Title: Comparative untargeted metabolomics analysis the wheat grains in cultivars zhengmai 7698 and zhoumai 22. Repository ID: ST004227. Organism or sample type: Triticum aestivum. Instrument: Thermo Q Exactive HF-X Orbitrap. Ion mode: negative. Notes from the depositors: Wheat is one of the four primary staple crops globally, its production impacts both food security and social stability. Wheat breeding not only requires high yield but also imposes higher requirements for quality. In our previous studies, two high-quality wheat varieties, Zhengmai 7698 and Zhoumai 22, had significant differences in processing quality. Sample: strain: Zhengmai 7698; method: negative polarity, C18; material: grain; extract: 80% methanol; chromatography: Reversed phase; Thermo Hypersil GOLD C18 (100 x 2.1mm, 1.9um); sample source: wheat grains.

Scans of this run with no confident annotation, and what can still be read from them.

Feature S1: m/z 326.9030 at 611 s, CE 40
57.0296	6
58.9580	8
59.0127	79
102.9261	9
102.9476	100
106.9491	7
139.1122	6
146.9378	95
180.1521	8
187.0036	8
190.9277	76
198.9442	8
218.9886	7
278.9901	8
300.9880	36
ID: Likely inorganic or metal-containing ion. The spectrum may be mixed.

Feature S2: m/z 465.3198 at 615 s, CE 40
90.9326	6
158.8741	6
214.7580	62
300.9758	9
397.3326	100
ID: Best ion formula, uncertain: C27H45O6-. This ion alone may not settle the call.

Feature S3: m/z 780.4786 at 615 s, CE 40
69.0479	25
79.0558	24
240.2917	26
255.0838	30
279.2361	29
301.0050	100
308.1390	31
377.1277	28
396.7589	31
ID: Best ion formula, uncertain: C42H71NO10P-. This scan alone may not settle the call.

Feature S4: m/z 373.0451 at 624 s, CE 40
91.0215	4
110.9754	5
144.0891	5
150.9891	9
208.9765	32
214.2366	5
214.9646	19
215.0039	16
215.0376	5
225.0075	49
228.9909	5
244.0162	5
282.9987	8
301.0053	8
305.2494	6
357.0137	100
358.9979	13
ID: Candidate ion formulas, none certain: C12H13N4O8S- 0.16.

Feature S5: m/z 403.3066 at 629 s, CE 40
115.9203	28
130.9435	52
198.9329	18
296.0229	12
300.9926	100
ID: Best ion formula, uncertain: C22H43O6-. Some main peaks are unassigned, so the spectrum may be mixed.

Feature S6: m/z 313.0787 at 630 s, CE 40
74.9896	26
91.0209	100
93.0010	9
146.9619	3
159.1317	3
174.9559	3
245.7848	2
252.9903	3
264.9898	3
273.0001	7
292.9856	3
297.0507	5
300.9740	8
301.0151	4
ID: Candidate ion formulas, none certain: C11H21O6S2- 0.47.

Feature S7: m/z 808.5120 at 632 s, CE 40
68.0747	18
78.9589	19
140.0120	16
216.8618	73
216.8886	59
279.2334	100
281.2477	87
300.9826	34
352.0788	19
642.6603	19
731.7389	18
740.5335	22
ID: Best ion formula, uncertain: C44H75NO10P-.

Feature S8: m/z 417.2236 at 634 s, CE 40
112.9844	58	C2H2NaO4-
281.2161	3
281.2484	81
301.0032	4
349.1879	3
349.2357	100	C21H33O4-
ID: Best ion formula, uncertain: C22H34NaO6-. This ion alone may not settle the call.

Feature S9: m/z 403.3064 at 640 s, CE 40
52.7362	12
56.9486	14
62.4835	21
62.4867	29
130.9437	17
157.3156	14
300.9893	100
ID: Best ion formula, uncertain: C22H43O6-. Some main peaks are unassigned, so the spectrum may be mixed.

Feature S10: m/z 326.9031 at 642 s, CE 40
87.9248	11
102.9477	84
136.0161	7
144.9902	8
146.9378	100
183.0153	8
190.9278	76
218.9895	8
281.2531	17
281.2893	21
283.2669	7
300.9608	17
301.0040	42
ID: Likely inorganic or metal-containing ion. The spectrum may be mixed.

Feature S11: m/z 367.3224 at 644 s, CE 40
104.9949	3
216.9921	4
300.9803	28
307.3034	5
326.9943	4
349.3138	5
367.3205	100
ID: Best ion formula, uncertain: C23H43O3-.

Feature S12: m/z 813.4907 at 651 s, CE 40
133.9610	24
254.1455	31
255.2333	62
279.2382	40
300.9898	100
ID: Best ion formula, uncertain: C41H75NaO12P-. This ion alone may not settle the call.

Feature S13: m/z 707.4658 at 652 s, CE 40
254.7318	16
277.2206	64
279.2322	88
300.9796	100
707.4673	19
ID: Best ion formula, uncertain: C40H68O8P-. Some main peaks are unassigned, so the spectrum may be mixed.

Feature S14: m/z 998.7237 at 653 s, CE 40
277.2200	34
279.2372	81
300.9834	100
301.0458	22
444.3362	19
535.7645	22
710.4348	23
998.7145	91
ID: Best ion formula, uncertain: C59H101NO9P-.

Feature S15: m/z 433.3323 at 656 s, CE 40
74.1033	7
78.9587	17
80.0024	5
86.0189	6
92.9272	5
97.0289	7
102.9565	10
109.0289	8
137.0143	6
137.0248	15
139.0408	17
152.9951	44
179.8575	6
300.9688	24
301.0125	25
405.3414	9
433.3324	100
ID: Unassigned.

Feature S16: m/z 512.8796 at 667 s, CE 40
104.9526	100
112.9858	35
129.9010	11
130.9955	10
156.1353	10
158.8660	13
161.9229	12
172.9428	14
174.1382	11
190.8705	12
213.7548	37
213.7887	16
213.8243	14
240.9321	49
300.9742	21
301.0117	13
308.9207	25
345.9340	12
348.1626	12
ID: Likely inorganic or metal-containing ion.

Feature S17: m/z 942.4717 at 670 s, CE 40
75.2714	13
183.3292	15
245.6400	15
300.9876	100	C3H9O16-
536.2792	17	C25H44O12-•
709.9563	26
ID: Tentatively midecamycin acetate, CCC(=O)OC1CC(=O)OC(C)CC=CC=CC(OC(C)=O)C(C)CC(CC=O)C(OC2OC(C)C(OC3CC(C)(OC(C)=O)C(OC(=O)CC)C(C)O3)C(N(C)C)C2O)C1OC or a related isomer (C45H71NO17, [M+HCOO]-).
Possible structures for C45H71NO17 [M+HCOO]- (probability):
  midecamycin acetate, CCC(=O)OC1CC(=O)OC(C)CC=CC=CC(OC(C)=O)C(C)CC(CC=O)C(OC2OC(C)C(OC3CC(C)(OC(C)=O)C(OC(=O)CC)C(C)O3)C(N(C)C)C2O)C1OC: 37%
  none of these: 63%

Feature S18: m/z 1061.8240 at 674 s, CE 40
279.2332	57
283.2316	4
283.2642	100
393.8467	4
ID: Best ion formula, uncertain: C63H113O12-.

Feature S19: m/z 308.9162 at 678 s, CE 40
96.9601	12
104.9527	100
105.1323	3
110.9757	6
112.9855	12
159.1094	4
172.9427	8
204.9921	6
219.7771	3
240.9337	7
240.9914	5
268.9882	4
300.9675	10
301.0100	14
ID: Likely inorganic or metal-containing ion.

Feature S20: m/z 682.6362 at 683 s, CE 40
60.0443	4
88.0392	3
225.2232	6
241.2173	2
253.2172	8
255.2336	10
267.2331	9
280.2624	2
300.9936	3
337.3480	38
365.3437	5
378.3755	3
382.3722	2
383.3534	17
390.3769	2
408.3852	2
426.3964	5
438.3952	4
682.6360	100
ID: No confident match or formula.

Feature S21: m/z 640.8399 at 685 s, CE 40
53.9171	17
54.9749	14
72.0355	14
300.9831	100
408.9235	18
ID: Likely inorganic or metal-containing ion.

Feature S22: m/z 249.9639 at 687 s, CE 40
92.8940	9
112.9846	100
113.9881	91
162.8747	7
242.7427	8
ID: Likely inorganic or metal-containing ion.
